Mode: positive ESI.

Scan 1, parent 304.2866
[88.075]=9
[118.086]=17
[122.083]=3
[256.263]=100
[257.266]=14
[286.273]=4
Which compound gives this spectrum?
Tentatively N,N-bis(2-hydroxyethyl)tridecan-1-amine oxide, CCCCCCCCCCCCC[N+]([O-])(CCO)CCO or a related isomer (C17H37NO3, [M+H]+). Class: Organonitrogen compounds. Estimated probability 0.66. Eluted at 5.4 min.
Assigned peaks: 256.263 = C16H34NO+ (CH4O2 lost); 118.086 = C5H12NO2+; 88.075 = C4H10NO+
Chance of each structure for C17H37NO3 [M+H]+: N,N-bis(2-hydroxyethyl)tridecan-1-amine oxide, CCCCCCCCCCCCC[N+]([O-])(CCO)CCO (66%); none of these (34%)

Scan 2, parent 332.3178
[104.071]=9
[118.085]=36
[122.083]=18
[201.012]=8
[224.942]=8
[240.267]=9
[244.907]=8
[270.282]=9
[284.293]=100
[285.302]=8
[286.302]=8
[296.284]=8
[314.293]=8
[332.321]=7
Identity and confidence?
Ion formula probably C19H42NO3+. Eluted at 5.8 min.

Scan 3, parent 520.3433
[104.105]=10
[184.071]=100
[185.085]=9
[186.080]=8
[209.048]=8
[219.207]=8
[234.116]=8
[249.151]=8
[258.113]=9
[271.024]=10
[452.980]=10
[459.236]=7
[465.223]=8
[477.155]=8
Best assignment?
Ion formula probably C26H51NO7P+. Eluted at 5.8 min.

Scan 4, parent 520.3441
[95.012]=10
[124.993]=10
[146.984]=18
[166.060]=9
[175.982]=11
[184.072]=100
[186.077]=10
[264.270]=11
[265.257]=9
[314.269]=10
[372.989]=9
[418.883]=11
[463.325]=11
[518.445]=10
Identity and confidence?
Ion formula probably C26H51NO7P+. Eluted at 5.8 min.

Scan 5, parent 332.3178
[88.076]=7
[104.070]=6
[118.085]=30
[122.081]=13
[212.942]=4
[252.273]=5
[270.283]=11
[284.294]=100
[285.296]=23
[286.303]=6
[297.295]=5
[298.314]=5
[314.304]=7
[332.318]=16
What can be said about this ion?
Ion formula probably C19H42NO3+. Eluted at 5.9 min.

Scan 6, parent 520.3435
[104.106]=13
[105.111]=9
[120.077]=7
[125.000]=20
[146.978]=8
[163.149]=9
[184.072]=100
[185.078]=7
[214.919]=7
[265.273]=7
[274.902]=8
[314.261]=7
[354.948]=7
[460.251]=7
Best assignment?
Ion formula probably C26H51NO7P+. Class: Glycerophospholipids. Estimated probability 0.84. Eluted at 5.9 min.
Assigned peaks: 184.072 = C9H12O4+•; 163.149 = C12H19+; 125.000 = C2H6O4P+

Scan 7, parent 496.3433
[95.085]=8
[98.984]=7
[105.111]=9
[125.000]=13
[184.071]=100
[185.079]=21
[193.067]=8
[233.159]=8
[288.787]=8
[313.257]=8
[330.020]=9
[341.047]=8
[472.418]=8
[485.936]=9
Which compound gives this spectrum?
Ion formula probably C24H51NO7P+. Eluted at 6.0 min.

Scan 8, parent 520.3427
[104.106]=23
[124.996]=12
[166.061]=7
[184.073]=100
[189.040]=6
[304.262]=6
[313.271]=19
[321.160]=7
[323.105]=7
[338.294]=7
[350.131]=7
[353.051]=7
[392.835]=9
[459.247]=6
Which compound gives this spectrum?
A weak lead: LPC 18:2, C26H50NO7P, [M+H]+. Estimated probability 0.57. Eluted at 6.0 min.
Assigned peaks: 184.073 = C5H15NO4P+

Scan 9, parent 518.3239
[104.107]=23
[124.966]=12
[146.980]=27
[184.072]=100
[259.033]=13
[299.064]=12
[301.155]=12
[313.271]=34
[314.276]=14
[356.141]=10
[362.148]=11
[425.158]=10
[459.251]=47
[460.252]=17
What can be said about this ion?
Ion formula probably C24H50NNaO7P+. Eluted at 6.1 min.

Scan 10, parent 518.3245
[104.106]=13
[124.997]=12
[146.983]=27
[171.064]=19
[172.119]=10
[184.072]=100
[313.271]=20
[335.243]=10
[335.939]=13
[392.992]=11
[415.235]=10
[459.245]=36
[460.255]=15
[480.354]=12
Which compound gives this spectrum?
The ion is C24H50NNaO7P+. Another ion of the same compound would help confirm this. Eluted at 6.1 min.

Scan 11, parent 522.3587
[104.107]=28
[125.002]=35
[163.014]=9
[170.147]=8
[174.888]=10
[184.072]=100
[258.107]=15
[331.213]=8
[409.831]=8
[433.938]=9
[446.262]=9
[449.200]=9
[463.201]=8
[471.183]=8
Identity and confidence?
The ion is C26H53NO7P+. Eluted at 6.1 min.

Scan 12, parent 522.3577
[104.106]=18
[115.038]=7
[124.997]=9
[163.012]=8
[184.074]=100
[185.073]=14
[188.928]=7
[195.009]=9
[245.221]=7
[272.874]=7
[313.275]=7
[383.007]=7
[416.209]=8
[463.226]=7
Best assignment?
Ion formula probably C26H53NO7P+. Class: Glycerophospholipids. Estimated probability 0.86. Eluted at 6.1 min.
Assigned peaks: 184.074 = C5H15NO4P+; 115.038 = C5H7O3+

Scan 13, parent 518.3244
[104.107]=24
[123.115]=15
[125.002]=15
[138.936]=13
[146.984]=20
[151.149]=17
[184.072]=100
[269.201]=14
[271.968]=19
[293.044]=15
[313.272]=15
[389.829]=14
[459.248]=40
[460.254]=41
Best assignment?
The ion is C24H50NNaO7P+. Another ion of the same compound would help confirm this. Eluted at 6.2 min.

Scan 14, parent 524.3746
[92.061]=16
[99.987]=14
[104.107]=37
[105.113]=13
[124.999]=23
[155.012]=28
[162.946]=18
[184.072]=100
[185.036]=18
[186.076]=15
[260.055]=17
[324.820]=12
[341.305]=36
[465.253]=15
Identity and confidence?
Ion formula probably C26H55NO7P+. Eluted at 6.7 min.

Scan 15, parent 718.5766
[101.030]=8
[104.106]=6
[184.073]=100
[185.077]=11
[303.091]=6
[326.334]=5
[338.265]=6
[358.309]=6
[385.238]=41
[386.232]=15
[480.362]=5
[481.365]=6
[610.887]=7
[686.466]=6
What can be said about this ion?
Ion formula probably C40H81NO7P+. Estimated probability 0.58. Eluted at 8.6 min.
Assigned peaks: 481.365 = C25H54O6P+; 358.309 = C24H40NO+; 184.073 = C5H15NO4P+

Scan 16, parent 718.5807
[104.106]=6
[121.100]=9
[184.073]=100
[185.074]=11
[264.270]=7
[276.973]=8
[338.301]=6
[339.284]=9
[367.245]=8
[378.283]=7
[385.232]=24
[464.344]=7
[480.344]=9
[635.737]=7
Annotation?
Probably PC O-32:1, C40H80NO7P, as [M+H]+. Estimated probability 0.75. Eluted at 8.6 min.
Assigned peaks: 480.344 = C24H51NO6P+; 184.073 = C5H15NO4P+; 121.100 = C9H13+

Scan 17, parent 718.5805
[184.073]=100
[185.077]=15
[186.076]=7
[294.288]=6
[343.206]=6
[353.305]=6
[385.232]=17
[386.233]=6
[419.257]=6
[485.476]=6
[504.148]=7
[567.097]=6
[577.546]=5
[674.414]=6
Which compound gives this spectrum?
A weak lead: PC O-32:1, C40H80NO7P, [M+H]+. Estimated probability 0.58. Eluted at 8.7 min.
Assigned peaks: 419.257 = C21H40O6P+; 353.305 = C22H41O3+; 186.076 = C8H12NO4+; 184.073 = C5H15NO4P+

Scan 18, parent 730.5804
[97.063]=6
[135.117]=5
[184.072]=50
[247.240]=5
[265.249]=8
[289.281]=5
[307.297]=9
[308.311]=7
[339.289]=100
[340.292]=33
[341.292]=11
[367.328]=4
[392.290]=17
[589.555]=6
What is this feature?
The ion is C41H81NO7P+. Eluted at 9.6 min.

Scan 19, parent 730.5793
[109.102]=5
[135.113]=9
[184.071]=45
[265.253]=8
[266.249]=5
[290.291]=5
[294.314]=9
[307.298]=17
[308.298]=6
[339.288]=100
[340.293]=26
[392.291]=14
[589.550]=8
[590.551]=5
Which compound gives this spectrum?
The ion is C41H81NO7P+. Eluted at 9.6 min.

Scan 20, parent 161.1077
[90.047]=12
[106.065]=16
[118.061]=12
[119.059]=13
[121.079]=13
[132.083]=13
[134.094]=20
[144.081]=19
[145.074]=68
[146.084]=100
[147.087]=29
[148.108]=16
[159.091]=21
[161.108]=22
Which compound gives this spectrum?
Likely formula C10H12N2 ([M+H]+, ion C10H13N2+). Eluted at 9.6 min.

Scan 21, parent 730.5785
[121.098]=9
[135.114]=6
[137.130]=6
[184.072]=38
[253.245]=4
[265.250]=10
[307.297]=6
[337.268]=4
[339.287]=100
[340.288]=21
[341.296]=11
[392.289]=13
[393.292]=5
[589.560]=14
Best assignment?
The ion is C41H81NO7P+. Eluted at 9.7 min.

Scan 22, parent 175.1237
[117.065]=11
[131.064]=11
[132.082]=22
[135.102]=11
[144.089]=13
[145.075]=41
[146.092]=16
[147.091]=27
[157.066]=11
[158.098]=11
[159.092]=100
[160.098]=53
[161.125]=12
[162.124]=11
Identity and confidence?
Likely formula C11H14N2 ([M+H]+, ion C11H15N2+). Eluted at 9.7 min.

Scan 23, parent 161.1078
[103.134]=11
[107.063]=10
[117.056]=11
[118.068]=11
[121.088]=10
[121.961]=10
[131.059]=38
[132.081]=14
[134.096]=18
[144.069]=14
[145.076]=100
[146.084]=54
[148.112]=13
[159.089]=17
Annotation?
Likely formula C10H12N2 ([M+H]+, ion C10H13N2+). Estimated probability 0.88. Eluted at 9.8 min.
Assigned peaks: 146.084 = C9H10N2+•; 145.076 = C9H9N2+ (CH4 lost); 134.096 = C9H12N+ (HCN lost); 132.081 = C9H10N+ (CH3N lost)

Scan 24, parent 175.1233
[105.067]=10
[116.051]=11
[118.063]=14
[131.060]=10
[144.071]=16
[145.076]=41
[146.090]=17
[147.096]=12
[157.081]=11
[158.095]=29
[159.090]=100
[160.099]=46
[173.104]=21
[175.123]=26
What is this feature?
Likely formula C11H14N2 ([M+H]+, ion C11H15N2+). Eluted at 9.9 min.

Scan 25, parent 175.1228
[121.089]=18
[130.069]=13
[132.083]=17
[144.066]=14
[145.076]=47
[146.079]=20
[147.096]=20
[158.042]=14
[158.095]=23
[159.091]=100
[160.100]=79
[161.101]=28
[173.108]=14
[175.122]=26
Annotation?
Likely formula C11H14N2 ([M+H]+, ion C11H15N2+). Estimated probability 0.84. Eluted at 9.9 min.
Assigned peaks: 175.122 = C11H15N2+ precursor; 160.100 = C10H12N2+•; 159.091 = C10H11N2+ (CH4 lost); 145.076 = C9H9N2+ (C2H6 lost); 121.089 = C8H11N+•

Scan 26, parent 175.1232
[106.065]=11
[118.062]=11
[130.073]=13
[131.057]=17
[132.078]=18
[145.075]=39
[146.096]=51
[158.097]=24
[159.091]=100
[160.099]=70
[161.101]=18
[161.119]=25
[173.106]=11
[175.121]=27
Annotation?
Ion formula probably C11H15N2+. Eluted at 9.9 min.

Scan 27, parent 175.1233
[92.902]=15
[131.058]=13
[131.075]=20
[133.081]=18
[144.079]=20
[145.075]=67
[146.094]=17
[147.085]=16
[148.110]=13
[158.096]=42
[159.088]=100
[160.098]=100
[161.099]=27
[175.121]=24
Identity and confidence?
Likely formula C11H14N2 ([M+H]+, ion C11H15N2+). Much of the strong signal is not assigned to this ion. Eluted at 10.0 min.

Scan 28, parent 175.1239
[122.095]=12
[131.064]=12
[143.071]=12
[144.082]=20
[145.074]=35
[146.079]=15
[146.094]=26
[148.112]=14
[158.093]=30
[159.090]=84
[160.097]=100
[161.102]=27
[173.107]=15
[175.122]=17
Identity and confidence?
Likely formula C11H14N2 ([M+H]+, ion C11H15N2+). Much of the strong signal is not assigned to this ion. Eluted at 10.1 min.

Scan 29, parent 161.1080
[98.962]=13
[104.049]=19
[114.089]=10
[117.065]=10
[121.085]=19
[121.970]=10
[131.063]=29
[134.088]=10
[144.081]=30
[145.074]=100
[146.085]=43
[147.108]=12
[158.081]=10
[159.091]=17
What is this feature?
Ion formula probably C10H13N2+. A better scan would help confirm this. Much of the strong signal is not assigned to this ion. Eluted at 10.1 min.

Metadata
Organism or sample type: Homo sapiens
Instrument: maXis
Material: sputum
Method: UPLC-MS/MS, maXis
Project: CF and non-CF sputa UPLC-MS/MS
